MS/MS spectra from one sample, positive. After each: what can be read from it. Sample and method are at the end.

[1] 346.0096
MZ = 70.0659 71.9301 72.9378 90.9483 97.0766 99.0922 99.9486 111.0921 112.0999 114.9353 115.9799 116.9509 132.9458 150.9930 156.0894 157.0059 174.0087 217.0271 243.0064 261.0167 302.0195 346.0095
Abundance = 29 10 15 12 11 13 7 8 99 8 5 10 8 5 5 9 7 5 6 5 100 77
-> Likely iron adduct ion: FeC10H14N2O8+. RT = 1.2 min

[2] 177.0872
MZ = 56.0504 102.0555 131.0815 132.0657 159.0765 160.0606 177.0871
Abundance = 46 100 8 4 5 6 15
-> [M+H]+ of C6H12N2O4, probably Ethylenediaminediacetic acid, O=C(O)CNCCNCC(=O)O. RT = 1.2 min.
Chance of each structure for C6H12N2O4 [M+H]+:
  Ethylenediaminediacetic acid, O=C(O)CNCCNCC(=O)O (72%)
  2-[2-aminoethyl(carboxymethyl)amino]acetic acid, NCCN(CC(=O)O)CC(=O)O (11%)
  something else (17%)
Peak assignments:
  m/z 56.0504 C3H6N+
  m/z 102.0555 C4H8NO2+ (*CCNCC(=O)O)
  m/z 131.0815 C5H11N2O2+ (loss of CH2O2)
  m/z 132.0657 C5H10NO3+ (loss of CH3NO)
  m/z 159.0765 C6H11N2O3+ (loss of H2O)
  m/z 160.0606 C6H10NO4+ (loss of NH3)
  m/z 177.0871 precursor

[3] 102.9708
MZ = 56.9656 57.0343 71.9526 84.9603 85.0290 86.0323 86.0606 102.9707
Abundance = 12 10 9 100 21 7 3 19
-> Mass differences fit H2O to 84.9603, CH2O2 to 56.9656. Formula: undetermined. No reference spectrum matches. RT = 1.1 min

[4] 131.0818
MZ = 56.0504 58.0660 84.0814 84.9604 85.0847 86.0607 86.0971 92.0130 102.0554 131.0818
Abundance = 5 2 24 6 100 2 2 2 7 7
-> Tentative composition C5H11N2O2+. Some main peaks are unassigned, so the spectrum may be mixed. RT = 1.2 min

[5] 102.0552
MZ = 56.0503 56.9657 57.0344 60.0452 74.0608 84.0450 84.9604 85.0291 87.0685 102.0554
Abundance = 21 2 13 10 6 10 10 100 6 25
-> Likely formula C4H7NO2 ([M+H]+, ion C4H8NO2+). RT = 1.1 min.
Chance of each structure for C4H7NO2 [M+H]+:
  Acetoacetamide, CC(=O)CC(N)=O (13%)
  something else (87%)
Peak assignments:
  m/z 56.0503 C3H6N+ (loss of CH2O2)
  m/z 57.0344 C3H5O+ (loss of CH3NO)
  m/z 60.0452 C2H6NO+ (loss of C2H2O)
  m/z 74.0608 C3H8NO+ (loss of CO)
  m/z 84.0450 C4H6NO+ (loss of H2O)
  m/z 85.0291 C4H5O2+ (loss of NH3)
  m/z 102.0554 precursor

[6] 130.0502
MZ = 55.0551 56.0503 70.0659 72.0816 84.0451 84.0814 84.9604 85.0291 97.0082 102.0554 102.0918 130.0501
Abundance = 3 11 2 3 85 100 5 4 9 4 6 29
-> Likely formula C5H7NO3 ([M+H]+, ion C5H8NO3+). RT = 1.2 min

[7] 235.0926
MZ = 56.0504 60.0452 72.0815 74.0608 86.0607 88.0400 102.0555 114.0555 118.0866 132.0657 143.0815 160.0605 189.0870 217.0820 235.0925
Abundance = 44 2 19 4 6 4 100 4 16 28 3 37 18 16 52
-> [M+H]+ of C8H14N2O6, probably Ethylenediaminetriacetic acid, O=C(O)CNCCN(CC(=O)O)CC(=O)O. Likely class: Carboxylic acids and derivatives. RT = 1.2 min.
Chance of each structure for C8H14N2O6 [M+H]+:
  Ethylenediaminetriacetic acid, O=C(O)CNCCN(CC(=O)O)CC(=O)O (71%)
  something else (29%)
Peak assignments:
  m/z 56.0504 C3H6N+
  m/z 72.0815 C4H10N+
  m/z 74.0608 C3H8NO+
  m/z 86.0607 C4H8NO+
  m/z 88.0400 C3H6NO2+
  m/z 102.0555 C4H8NO2+ (*CCNCC(=O)O)
  m/z 114.0555 C5H8NO2+
  m/z 118.0866 C5H12NO2+
  m/z 132.0657 C5H10NO3+
  m/z 160.0605 C6H10NO4+ (*CCN(CC(=O)O)CC(=O)O)
  m/z 189.0870 C7H13N2O4+ (loss of CH2O2)
  m/z 217.0820 C8H13N2O5+ (loss of H2O)
  m/z 235.0925 precursor

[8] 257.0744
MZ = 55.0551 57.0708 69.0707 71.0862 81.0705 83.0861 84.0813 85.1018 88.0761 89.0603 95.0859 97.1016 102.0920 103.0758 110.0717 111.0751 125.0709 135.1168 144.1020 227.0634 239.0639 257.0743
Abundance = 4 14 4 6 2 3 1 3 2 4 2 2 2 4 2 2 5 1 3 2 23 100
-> Tentative composition C8H14N2NaO6+. RT = 1.2 min.
Peak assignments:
  m/z 55.0551 C4H7+
  m/z 57.0708 C4H9+
  m/z 69.0707 C5H9+
  m/z 71.0862 C5H11+
  m/z 81.0705 C6H9+
  m/z 83.0861 C6H11+
  m/z 84.0813 C5H10N+
  m/z 85.1018 C6H13+
  m/z 88.0761 C4H10NO+
  m/z 89.0603 C4H9O2+
  m/z 95.0859 C7H11+
  m/z 97.1016 C7H13+
  m/z 102.0920 C5H12NO+
  m/z 103.0758 C5H11O2+
  m/z 125.0709 C6H9N2O+
  m/z 144.1020 C7H14NO2+
  m/z 257.0743 precursor

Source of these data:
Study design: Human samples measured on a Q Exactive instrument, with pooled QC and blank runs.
Run type: pooled QC
Method: Q Exactive
Project: data grenoble-08-06-2020-blabla
Tags: chu
